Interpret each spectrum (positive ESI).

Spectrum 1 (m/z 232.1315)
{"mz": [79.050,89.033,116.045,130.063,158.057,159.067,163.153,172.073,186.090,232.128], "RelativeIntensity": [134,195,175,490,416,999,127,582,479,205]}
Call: Ion formula C14H18NO2+; adduct and structure open. A better scan would help confirm this. Some main peaks are unassigned, so the spectrum may be mixed. Observed at 4.7 min.

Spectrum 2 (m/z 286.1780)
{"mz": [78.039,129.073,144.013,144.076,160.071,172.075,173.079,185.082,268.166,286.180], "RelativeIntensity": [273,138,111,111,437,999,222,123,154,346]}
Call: Best ion formula, uncertain: C18H24NO2+. A better scan would help confirm this. Observed at 5.0 min.

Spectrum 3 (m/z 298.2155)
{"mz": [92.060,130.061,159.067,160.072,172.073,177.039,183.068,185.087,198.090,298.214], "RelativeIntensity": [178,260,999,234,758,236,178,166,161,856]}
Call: Ion C20H28NO+, likely [M+H]+ of C20H27NO; structure open. Some main peaks are unassigned, so the spectrum may be mixed. Observed at 6.7 min.

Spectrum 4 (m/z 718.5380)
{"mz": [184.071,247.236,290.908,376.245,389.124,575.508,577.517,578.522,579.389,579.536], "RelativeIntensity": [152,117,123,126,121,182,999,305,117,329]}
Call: Ion formula C39H77NO8P+; adduct and structure open. Observed at 6.7 min.

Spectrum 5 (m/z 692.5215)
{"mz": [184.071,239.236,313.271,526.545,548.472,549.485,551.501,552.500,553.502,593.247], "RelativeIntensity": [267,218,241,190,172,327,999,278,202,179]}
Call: Best ion formula, uncertain: C37H75NO8P+. Likely class: Glycerophospholipids. Confidence 0.90. Observed at 7.5 min.
Peaks: 551.501 C35H67O4+; 549.485 C35H65O4+; 313.271 C19H37O3+; 239.236 C16H31O+

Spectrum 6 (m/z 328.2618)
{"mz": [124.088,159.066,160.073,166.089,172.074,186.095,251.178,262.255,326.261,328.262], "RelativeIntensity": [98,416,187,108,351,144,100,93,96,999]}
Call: Best ion formula, uncertain: C22H34NO+. Observed at 7.9 min.

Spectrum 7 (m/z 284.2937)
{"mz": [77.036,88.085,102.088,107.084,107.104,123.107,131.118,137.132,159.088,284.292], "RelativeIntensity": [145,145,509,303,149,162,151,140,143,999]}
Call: Best ion formula, uncertain: C18H38NO+. A better scan would help confirm this. Some main peaks are unassigned, so the spectrum may be mixed. Observed at 9.1 min.

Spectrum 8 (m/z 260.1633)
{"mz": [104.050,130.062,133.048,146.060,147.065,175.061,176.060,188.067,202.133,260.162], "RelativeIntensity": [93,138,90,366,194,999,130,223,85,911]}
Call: Likely 2-heptyl-3-hydroxy-4(1H)-Quinolone, CCCCCCCc1nc2ccccc2c(O)c1O or a close isomer (C16H21NO2, [M+H]+). Likely class: Quinolines and derivatives. Confidence 0.74. Observed at 9.6 min.
Peaks: 260.162 C16H22NO2+ precursor; 146.060 C9H8NO+; 104.050 C7H6N+
Chance of each structure for C16H21NO2 [M+H]+: 2-heptyl-3-hydroxy-4(1H)-Quinolone, CCCCCCCc1nc2ccccc2c(O)c1O: 43%; something else: 57%

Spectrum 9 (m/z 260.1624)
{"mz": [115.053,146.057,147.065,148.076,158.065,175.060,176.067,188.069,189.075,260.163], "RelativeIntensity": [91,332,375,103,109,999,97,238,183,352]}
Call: Best ion formula, uncertain: C16H22NO2+. Some main peaks are unassigned, so the spectrum may be mixed. Observed at 10.1 min.

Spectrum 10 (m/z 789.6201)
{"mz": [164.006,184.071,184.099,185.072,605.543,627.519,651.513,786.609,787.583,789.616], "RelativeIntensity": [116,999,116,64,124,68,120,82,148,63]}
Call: Best ion formula, uncertain: C44H87NO8P+. What was isolated is the M+1 isotope of that ion. Confidence 0.73. Observed at 11.0 min.

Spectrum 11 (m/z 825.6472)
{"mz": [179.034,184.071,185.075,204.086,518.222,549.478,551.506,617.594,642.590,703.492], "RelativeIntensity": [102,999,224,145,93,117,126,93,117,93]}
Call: Best ion formula, uncertain: C47H90N2O7P+. Observed at 13.3 min.
Peaks: 179.034 C9H7O4+

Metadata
Study organism: Homo sapiens
MS platform: maXis
Preparation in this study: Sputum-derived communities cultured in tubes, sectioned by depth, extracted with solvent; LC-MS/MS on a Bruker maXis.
Material: sputum culture section
Treatment: untreated
Data set: 3D WinCF Tubes
